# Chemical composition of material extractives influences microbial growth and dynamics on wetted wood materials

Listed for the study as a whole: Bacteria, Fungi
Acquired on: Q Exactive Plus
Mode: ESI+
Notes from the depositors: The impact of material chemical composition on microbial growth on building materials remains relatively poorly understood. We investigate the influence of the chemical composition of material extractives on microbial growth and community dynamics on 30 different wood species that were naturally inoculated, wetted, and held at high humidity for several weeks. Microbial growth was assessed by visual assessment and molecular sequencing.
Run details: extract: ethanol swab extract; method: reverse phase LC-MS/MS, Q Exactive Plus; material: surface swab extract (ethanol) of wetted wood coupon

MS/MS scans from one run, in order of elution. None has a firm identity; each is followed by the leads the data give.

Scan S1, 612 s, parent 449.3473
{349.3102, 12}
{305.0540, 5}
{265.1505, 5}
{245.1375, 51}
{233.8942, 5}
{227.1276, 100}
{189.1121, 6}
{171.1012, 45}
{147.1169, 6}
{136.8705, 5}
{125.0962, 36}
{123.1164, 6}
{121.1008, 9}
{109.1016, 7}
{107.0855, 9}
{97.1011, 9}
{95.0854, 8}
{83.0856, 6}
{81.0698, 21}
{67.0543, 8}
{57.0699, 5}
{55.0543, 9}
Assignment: Tentative composition C24H49O7+.
Fragment ions: 55.0543 C4H7+ | 57.0699 C4H9+ | 67.0543 C5H7+ | 81.0698 C6H9+ | 83.0856 C6H11+ | 95.0854 C7H11+ | 97.1011 C7H13+ | 107.0855 C8H11+ | 109.1016 C8H13+ | 121.1008 C9H13+ | 123.1164 C9H15+ | 125.0962 C8H13O+ | 147.1169 C11H15+ | 171.1012 C9H15O3+ | 189.1121 C9H17O4+ | 227.1276 C12H19O4+ | 245.1375 C12H21O5+ | 349.3102 C23H41O2+

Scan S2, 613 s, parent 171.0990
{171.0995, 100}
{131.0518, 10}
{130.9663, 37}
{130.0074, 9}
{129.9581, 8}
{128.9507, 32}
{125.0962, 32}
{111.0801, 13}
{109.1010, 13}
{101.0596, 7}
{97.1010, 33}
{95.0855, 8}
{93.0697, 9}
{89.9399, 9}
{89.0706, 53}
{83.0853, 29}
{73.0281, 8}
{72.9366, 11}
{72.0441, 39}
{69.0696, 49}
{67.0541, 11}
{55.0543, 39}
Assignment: Ion formula C7H16NaO3+; adduct and structure open. This ion alone may not settle the call.

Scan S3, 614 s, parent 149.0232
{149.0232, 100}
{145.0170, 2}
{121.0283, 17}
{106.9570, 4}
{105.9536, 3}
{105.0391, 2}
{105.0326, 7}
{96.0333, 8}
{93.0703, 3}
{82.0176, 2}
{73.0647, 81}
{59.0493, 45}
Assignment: Tentative composition C8H5O3+. A better scan would help confirm this.

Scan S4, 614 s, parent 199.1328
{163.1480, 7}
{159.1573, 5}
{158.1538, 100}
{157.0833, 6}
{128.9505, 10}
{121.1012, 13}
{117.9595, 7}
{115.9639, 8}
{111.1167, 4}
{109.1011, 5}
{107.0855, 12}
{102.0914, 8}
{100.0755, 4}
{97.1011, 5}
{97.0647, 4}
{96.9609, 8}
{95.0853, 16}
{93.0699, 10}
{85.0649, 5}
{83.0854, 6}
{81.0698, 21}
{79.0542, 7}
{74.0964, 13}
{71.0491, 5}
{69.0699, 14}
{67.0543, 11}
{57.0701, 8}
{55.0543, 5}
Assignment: Tentative composition C11H19O3+. Much of the strong signal is not assigned to this ion.

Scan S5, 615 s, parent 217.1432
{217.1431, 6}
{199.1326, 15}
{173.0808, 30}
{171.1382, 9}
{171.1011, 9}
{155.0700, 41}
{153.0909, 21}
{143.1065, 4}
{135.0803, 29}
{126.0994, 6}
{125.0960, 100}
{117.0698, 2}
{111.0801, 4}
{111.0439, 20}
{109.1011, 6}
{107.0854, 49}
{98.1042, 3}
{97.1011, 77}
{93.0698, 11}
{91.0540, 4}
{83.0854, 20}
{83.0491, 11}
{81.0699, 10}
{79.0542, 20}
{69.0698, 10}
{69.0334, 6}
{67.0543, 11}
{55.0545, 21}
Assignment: Tentatively 10-Methoxy-10-oxodecanoic acid, COC(=O)CCCCCCCCC(=O)O or a related isomer (C11H20O4, [M+H]+).
Fragment ions: 55.0545 C4H7+ | 67.0543 C5H7+ | 69.0334 C4H5O+ | 69.0698 C5H9+ | 79.0542 C6H7+ | 81.0699 C6H9+ | 83.0491 C5H7O+ | 83.0854 C6H11+ | 93.0698 C7H9+ | 97.1011 C7H13+ | 107.0854 C8H11+ | 109.1011 C8H13+ | 111.0439 C6H7O2+ | 111.0801 C7H11O+ | 125.0960 C8H13O+ (loss of C3H8O3) | 135.0803 C9H11O+ (loss of C2H10O3) | 143.1065 C8H15O2+ (loss of C3H6O2) | 153.0909 C9H13O2+ (loss of C2H8O2) | 155.0700 C8H11O3+ (loss of C3H10O) | 171.1011 C9H15O3+ (loss of C2H6O) | 171.1382 C10H19O2+ (loss of CH2O2) | 173.0808 C8H13O4+ (loss of C3H8) | 199.1326 C11H19O3+ (loss of H2O) | 217.1431 C11H21O4+ precursor

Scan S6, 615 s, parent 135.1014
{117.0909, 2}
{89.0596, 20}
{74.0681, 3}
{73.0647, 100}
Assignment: [M+H]+ of C6H14O3, probably 2-(2-Ethoxyethoxy)ethanol, CCOCCOCCO.
Fragment ions: 73.0647 C4H9O+ (loss of C2H6O2) | 89.0596 C4H9O2+ (loss of C2H6O)
Candidates for C6H14O3 [M+H]+, with the chance of each: 2-(2-Ethoxyethoxy)ethanol, CCOCCOCCO: 0.80 | none of these: 0.20

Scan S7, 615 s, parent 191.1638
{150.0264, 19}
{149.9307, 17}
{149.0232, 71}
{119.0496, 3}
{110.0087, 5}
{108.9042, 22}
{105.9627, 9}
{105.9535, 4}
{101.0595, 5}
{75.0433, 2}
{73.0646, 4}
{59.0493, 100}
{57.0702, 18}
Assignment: Ion C10H23O3+, likely [M+H]+ of C10H22O3; structure open. Much of the strong signal is not assigned to this ion.

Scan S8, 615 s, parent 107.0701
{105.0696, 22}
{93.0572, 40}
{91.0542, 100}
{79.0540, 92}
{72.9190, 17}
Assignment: Ion formula C4H11O3+; adduct and structure open. Much of the strong signal is not assigned to this ion.

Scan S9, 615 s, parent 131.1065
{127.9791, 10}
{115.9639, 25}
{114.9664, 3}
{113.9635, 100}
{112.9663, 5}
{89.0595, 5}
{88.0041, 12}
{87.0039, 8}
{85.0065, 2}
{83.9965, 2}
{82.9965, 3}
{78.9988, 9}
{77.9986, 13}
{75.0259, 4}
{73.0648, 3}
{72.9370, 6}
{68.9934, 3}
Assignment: Tentative composition C7H15O2+. This ion alone may not settle the call. Much of the strong signal is not assigned to this ion.

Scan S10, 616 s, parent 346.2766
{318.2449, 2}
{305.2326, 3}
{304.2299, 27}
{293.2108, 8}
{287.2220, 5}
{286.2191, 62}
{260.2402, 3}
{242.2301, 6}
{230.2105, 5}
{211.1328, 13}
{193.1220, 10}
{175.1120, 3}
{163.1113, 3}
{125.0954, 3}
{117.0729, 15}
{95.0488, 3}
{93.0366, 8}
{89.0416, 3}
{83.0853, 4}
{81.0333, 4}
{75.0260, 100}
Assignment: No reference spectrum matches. Tentative formulas, best first: C19H40NO2S+, score 0.09. Mass differences fit C3H6 to 304.2299.

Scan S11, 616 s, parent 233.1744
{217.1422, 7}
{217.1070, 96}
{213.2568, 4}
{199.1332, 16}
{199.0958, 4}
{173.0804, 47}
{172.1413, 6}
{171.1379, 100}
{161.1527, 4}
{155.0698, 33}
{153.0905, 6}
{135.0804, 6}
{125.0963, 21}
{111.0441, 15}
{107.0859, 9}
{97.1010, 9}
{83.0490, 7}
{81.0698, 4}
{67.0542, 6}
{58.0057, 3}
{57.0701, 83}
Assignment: Ion C12H25O4+, likely [M+H]+ of C12H24O4; structure open.
Fragment ions: 57.0701 C4H9+ | 67.0542 C5H7+ | 81.0698 C6H9+ | 83.0490 C5H7O+ | 97.1010 C7H13+ | 107.0859 C8H11+ | 111.0441 C6H7O2+ | 125.0963 C8H13O+ | 135.0804 C9H11O+ (loss of C3H14O3) | 153.0905 C9H13O2+ (loss of C3H12O2) | 161.1527 C9H21O2+ (loss of C3H4O2) | 171.1379 C10H19O2+ (loss of C2H6O2) | 199.1332 C11H19O3+ (loss of CH6O) | 217.1422 C11H21O4+ (loss of CH4)
Candidates for C12H24O4 [M+H]+, with the chance of each: 2-(2-hydroxyethoxy)ethyl octanoate, CCCCCCCC(=O)OCCOCCO: 0.13 | 2-(2-hydroxyethoxy)ethyl 2-ethylhexanoate, CCCCC(CC)C(=O)OCCOCCO: 0.04 | none of these: 0.83

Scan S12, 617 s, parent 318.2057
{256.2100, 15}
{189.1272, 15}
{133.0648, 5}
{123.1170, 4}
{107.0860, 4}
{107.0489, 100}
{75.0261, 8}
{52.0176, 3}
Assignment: Tentative composition C19H28NO3+. A better scan would help confirm this.
Fragment ions: 107.0489 C7H7O+ | 107.0860 C8H11+ | 123.1170 C9H15+ | 133.0648 C9H9O+ | 189.1272 C13H17O+

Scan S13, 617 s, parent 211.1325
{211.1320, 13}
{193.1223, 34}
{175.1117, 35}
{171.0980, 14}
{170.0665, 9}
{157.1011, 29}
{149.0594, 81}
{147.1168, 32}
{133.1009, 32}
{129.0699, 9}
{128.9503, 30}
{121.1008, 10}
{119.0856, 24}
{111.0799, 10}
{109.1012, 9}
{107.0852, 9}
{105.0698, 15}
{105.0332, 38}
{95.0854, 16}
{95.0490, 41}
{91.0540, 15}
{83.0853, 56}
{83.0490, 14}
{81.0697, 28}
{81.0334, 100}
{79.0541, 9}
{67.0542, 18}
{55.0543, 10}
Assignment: Ion C12H19O3+, likely [M+H]+ of C12H18O3; structure open.
Fragment ions: 55.0543 C4H7+ | 67.0542 C5H7+ | 79.0541 C6H7+ | 81.0334 C5H5O+ | 81.0697 C6H9+ | 83.0490 C5H7O+ | 83.0853 C6H11+ | 91.0540 C7H7+ | 95.0490 C6H7O+ | 95.0854 C7H11+ | 105.0332 C7H5O+ | 105.0698 C8H9+ | 107.0852 C8H11+ | 109.1012 C8H13+ | 111.0799 C7H11O+ | 119.0856 C9H11+ (loss of C3H8O3) | 121.1008 C9H13+ (loss of C3H6O3) | 129.0699 C10H9+ (loss of C2H10O3) | 133.1009 C10H13+ (loss of C2H6O3) | 147.1168 C11H15+ (loss of CH2O2 + H2O) | 149.0594 C9H9O2+ (loss of C3H10O) | 157.1011 C12H13+ (loss of 3 H2O) | 175.1117 C12H15O+ (loss of 2 H2O) | 193.1223 C12H17O2+ (loss of H2O) | 211.1320 C12H19O3+ precursor
Candidates for C12H18O3 [M+H]+, with the chance of each: 2-furan-octanoic acid, O=C(O)CCCCCCCc1ccco1: 0.11 | none of these: 0.89

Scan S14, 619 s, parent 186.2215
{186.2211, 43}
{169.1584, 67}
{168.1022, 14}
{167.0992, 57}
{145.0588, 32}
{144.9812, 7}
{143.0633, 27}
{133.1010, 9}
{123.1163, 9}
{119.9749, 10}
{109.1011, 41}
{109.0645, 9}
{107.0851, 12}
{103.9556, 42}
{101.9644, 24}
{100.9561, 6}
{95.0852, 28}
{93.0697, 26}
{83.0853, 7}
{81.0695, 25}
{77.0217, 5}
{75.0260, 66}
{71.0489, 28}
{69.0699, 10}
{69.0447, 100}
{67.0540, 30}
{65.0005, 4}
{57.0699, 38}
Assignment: Tentative composition C12H28N+. A better scan would help confirm this. Much of the strong signal is not assigned to this ion.

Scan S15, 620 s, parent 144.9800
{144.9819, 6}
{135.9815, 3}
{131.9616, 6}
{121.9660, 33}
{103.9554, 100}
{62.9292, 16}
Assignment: Likely inorganic or metal-containing ion.

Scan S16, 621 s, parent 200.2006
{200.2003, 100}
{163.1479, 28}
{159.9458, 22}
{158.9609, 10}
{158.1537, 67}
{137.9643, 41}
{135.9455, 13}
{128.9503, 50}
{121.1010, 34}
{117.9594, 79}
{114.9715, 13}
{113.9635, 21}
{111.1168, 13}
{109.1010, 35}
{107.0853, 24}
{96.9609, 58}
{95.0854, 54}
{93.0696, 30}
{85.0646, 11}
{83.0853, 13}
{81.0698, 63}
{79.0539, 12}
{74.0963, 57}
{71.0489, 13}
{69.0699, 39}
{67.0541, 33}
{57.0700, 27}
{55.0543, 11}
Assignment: Ion C12H26NO+, likely [M+H]+ of C12H25NO; structure open.
Fragment ions: 55.0543 C4H7+ | 57.0700 C4H9+ | 67.0541 C5H7+ | 69.0699 C5H9+ | 71.0489 C4H7O+ | 74.0963 C4H12N+ | 79.0539 C6H7+ | 81.0698 C6H9+ | 83.0853 C6H11+ | 85.0646 C5H9O+ | 93.0696 C7H9+ | 95.0854 C7H11+ | 107.0853 C8H11+ (loss of C4H15NO) | 109.1010 C8H13+ (loss of C4H13NO) | 111.1168 C8H15+ (loss of C4H11NO) | 158.1537 C9H20NO+ (loss of C3H6) | 200.2003 C12H26NO+ precursor
Candidates for C12H25NO [M+H]+, with the chance of each: N,N-diethyloctanamide, CCCCCCCC(=O)N(CC)CC: 0.16 | none of these: 0.84

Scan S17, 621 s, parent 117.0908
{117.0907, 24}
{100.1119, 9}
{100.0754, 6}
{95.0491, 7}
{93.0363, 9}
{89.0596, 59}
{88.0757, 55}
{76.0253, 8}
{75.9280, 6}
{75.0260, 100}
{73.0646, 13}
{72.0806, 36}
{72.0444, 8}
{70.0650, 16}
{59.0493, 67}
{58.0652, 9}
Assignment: Possibly a dimer of the ion at 59.0493. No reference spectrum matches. No formula scored well. Mass differences fit C2H4 to 89.0596. Small ions: 89.0596 C4H9O2+, 88.0757 C4H10NO+, 72.0806 C4H10N+, 72.0444 C3H6NO+, 70.0650 C4H8N+, 59.0493 C3H7O+, 58.0652 C3H8N+.

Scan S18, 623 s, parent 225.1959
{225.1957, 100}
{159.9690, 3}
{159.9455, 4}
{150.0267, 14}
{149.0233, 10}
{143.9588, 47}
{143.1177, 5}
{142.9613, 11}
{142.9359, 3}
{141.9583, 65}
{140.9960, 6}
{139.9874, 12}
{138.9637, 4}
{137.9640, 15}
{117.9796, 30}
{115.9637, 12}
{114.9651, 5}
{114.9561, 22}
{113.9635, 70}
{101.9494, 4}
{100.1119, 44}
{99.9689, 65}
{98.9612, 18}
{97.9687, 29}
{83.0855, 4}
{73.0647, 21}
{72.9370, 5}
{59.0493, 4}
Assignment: Tentative composition C13H25N2O+. Much of the strong signal is not assigned to this ion.

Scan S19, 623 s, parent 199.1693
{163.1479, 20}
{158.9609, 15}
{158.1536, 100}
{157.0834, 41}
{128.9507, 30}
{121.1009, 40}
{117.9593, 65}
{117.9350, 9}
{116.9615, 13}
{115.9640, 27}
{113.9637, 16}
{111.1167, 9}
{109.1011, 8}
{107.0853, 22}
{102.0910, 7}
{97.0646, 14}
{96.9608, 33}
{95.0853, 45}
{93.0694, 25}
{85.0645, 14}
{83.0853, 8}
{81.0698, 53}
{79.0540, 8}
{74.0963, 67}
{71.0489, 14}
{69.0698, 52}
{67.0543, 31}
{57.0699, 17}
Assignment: Ion C12H23O2+, likely [M+H]+ of C12H22O2; structure open. Much of the strong signal is not assigned to this ion.
